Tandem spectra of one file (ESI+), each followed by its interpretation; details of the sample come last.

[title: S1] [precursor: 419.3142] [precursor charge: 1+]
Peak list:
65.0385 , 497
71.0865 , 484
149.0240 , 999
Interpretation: Likely formula C26H42O4 ([M+H]+, ion C26H43O4+). Eluted at 20.2 min.

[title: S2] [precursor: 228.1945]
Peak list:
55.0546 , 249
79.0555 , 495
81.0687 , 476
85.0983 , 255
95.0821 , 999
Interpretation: Ion formula probably C13H26NO2+. Eluted at 15.0 min.

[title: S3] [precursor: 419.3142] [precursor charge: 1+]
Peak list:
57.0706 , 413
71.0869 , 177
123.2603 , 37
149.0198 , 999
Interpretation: Ion formula C26H43O4+; adduct and structure open. A better scan would help confirm this. Some main peaks are unassigned, so the spectrum may be mixed. Eluted at 16.3 min.

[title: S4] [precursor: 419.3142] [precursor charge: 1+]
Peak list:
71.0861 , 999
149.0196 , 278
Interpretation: Likely formula C26H42O4 ([M+H]+, ion C26H43O4+). A better scan would help confirm this. Eluted at 8.6 min.
Structure candidates for C26H42O4 [M+H]+, most likely first: 0.30 Diisononyl phthalate, CC(C)CCCCCCOC(=O)c1ccccc1C(=O)OCCCCCCC(C)C; 0.04 Bis(3,5,5-trimethylhexyl) phthalate, CC(CCOC(=O)c1ccccc1C(=O)OCCC(C)CC(C)(C)C)CC(C)(C)C; 0.03 bis(2,4-dimethylheptyl) benzene-1,2-dicarboxylate, CCCC(C)CC(C)COC(=O)c1ccccc1C(=O)OCC(C)CC(C)CCC; 0.63 none of these
Peak assignments: 71.0861: C5H11+

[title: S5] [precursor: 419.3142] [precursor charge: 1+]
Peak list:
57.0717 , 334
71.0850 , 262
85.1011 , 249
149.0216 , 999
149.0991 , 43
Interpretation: Ion formula probably C26H43O4+. This spectrum alone may not be enough to confirm it. Eluted at 10.5 min.
Peak assignments: 149.0216: C8H5O3+; 85.1011: C6H13+; 71.0850: C5H11+

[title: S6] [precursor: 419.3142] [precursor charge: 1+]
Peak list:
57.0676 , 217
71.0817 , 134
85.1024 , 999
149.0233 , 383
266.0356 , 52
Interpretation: Ion formula C26H43O4+; adduct and structure open. Eluted at 13.9 min.

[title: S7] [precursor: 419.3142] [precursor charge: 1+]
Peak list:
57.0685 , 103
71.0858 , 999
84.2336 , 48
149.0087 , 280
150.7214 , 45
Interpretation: [M+H]+ of C26H42O4; a weak lead is Diisononyl phthalate, CC(C)CCCCCCOC(=O)c1ccccc1C(=O)OCCCCCCC(C)C or something close to it. Eluted at 18.5 min.
Structure candidates for C26H42O4 [M+H]+, most likely first: 0.41 Diisononyl phthalate, CC(C)CCCCCCOC(=O)c1ccccc1C(=O)OCCCCCCC(C)C; 0.07 Bis(3,5,5-trimethylhexyl) phthalate, CC(CCOC(=O)c1ccccc1C(=O)OCCC(C)CC(C)(C)C)CC(C)(C)C; 0.52 none of these
Peak assignments: 71.0858: C5H11+

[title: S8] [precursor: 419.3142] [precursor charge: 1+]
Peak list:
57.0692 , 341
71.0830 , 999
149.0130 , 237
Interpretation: Ion formula probably C26H43O4+. Some main peaks are unassigned, so the spectrum may be mixed. Eluted at 19.3 min.

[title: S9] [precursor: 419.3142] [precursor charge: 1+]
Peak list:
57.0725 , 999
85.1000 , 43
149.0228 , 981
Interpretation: Ion formula C26H43O4+; adduct and structure open. Some main peaks are unassigned, so the spectrum may be mixed. Eluted at 13.2 min.

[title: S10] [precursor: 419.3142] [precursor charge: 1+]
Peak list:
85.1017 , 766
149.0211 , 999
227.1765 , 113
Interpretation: Ion formula C26H43O4+; adduct and structure open. Some main peaks are unassigned, so the spectrum may be mixed. Eluted at 12.6 min.

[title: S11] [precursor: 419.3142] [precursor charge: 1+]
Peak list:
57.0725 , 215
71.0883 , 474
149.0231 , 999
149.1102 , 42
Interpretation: Ion formula probably C26H43O4+. This spectrum alone may not be enough to confirm it. Eluted at 11.9 min.
Peak assignments: 149.0231: C8H5O3+

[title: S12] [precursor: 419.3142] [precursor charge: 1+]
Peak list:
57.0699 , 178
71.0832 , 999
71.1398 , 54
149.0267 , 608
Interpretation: Ion formula C26H43O4+; adduct and structure open. A better scan would help confirm this. Some main peaks are unassigned, so the spectrum may be mixed. Eluted at 18.6 min.

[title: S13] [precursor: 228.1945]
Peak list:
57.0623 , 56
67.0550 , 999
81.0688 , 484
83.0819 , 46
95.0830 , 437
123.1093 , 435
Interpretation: Ion formula C13H26NO2+; adduct and structure open. A better scan would help confirm this. Eluted at 13.3 min.

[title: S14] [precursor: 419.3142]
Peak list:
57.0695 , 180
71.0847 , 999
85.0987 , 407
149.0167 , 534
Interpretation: Likely formula C26H42O4 ([M+H]+, ion C26H43O4+). Eluted at 17.7 min.
Structure candidates for C26H42O4 [M+H]+, most likely first: 0.34 Diisononyl phthalate, CC(C)CCCCCCOC(=O)c1ccccc1C(=O)OCCCCCCC(C)C; 0.06 Bis(3,5,5-trimethylhexyl) phthalate, CC(CCOC(=O)c1ccccc1C(=O)OCCC(C)CC(C)(C)C)CC(C)(C)C; 0.60 none of these
Peak assignments: 71.0847: C5H11+; 57.0695: C4H9+

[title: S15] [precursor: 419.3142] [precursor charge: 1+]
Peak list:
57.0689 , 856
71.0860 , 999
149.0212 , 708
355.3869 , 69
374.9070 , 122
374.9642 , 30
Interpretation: [M+H]+ of C26H42O4; a weak lead is Diisononyl phthalate, CC(C)CCCCCCOC(=O)c1ccccc1C(=O)OCCCCCCC(C)C or something close to it. Likely class: Benzene and substituted derivatives. A better scan would help confirm this. Eluted at 14.2 min.
Structure candidates for C26H42O4 [M+H]+, most likely first: 0.32 Diisononyl phthalate, CC(C)CCCCCCOC(=O)c1ccccc1C(=O)OCCCCCCC(C)C; 0.14 Bis(3,5,5-trimethylhexyl) phthalate, CC(CCOC(=O)c1ccccc1C(=O)OCCC(C)CC(C)(C)C)CC(C)(C)C; 0.05 CC(C)CCCCCCCOC(=O)c1ccccc1C(=O)OCCCCCC(C)C; 0.49 none of these
Peak assignments: 71.0860: C5H11+; 57.0689: C4H9+

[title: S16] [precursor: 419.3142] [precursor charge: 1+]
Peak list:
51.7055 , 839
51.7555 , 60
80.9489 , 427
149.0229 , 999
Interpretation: Ion formula C26H43O4+; adduct and structure open. A better scan would help confirm this. Some main peaks are unassigned, so the spectrum may be mixed. Eluted at 20.0 min.

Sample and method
Instrument: 6530A Q-TOF LC/MS
Preparation in this study: Standards analysed by LC-MS/MS on an Agilent 6530A Q-TOF with collision energies of 10, 20 and 30 eV.
Sample metadata: material: schizokinen (precursor m/z 421); run type: standard
Data set: Schizokinen and its analogues - MS2 - molecular networking
Tags: Schizokinen derivatives MS2
